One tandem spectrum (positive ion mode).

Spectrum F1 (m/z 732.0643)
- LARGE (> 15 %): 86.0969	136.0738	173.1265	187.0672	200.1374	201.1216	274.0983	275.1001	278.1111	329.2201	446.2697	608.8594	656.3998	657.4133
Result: By mass alone: 86.0969 C5H12N+. Possible markers: 86.0969 (leucine or isoleucine immonium). No confident formula. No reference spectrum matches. Eluted at 246 s.

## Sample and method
Organism: Mus musculus
Instrument: impact
Study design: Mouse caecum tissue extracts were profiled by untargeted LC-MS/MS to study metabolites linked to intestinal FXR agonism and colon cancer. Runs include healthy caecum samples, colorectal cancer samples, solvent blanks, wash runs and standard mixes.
Material: caecum tissue
Health: colorectal cancer
Extract: methanol-water (1:1)
Method: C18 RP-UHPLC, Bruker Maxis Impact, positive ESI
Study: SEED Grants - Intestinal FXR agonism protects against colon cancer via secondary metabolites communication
